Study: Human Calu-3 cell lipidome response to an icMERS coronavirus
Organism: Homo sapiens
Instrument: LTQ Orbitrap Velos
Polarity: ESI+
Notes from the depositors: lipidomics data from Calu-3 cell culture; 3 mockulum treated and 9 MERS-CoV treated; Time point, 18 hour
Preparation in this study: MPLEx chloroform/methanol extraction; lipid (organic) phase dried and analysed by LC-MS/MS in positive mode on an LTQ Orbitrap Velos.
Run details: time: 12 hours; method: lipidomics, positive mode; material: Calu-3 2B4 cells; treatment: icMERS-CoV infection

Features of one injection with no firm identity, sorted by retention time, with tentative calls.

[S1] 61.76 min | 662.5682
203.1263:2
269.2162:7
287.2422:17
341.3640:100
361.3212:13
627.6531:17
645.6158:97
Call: Composition C41H76NO5+; not identified further. A better scan would help confirm this. Much of the strong signal is not assigned to this ion.

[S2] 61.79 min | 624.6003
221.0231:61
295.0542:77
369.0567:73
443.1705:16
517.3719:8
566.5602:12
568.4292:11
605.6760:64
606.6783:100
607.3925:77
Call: Reads as siloxane background ion. A better scan would help confirm this.

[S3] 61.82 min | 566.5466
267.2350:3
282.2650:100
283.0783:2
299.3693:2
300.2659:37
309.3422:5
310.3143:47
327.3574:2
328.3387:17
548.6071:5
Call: Composition C36H72NO3+; not identified further. A better scan would help confirm this. Much of the strong signal is not assigned to this ion.

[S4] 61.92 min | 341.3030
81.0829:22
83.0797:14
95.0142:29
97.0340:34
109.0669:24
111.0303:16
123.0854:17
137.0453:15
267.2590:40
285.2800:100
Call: Composition C21H41O3+; not identified further. Much of the strong signal is not assigned to this ion.

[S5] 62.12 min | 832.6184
95.0851:5 C7H11+
119.0853:5 C9H11+
131.0853:6 C10H11+
184.0731:100 C5H15NO4P+
185.0767:9
359.2577:31 C23H35O3+
376.3934:8 C26H50N+
387.2890:28 C25H39O3+
446.3390:6 C24H49NO4P+
474.3699:14 C26H53NO4P+
Call: Best ion formula, uncertain: C49H87NO7P+.

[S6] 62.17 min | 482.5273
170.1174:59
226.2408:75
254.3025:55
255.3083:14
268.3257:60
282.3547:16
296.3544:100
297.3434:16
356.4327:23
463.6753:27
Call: Composition C32H68NO+; not identified further. A better scan would help confirm this. Much of the strong signal is not assigned to this ion.

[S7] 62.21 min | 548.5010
95.0850:4
107.0488:100 C7H7O+
109.1010:4 C8H13+
121.0641:3
123.1160:3
149.0594:66 C9H9O2+
163.1114:14 C11H15O+
167.0697:9 C9H11O3+
205.1214:3
219.1730:3
Call: Likely Irganox 1076, CCCCCCCCCCCCCCCCCCOC(=O)CCc1cc(C(C)(C)C)c(O)c(C(C)(C)C)c1 or a close isomer (C35H62O3, [M+NH4]+). Likely class: Fatty Acyls.
Candidates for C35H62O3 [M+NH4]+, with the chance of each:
- Irganox 1076, CCCCCCCCCCCCCCCCCCOC(=O)CCc1cc(C(C)(C)C)c(O)c(C(C)(C)C)c1 (80%)
- not listed (20%)

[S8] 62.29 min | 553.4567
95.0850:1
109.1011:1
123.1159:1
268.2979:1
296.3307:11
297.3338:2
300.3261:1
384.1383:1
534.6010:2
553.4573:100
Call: Best ion formula, uncertain: C35H62NaO3+. This ion alone may not settle the call.
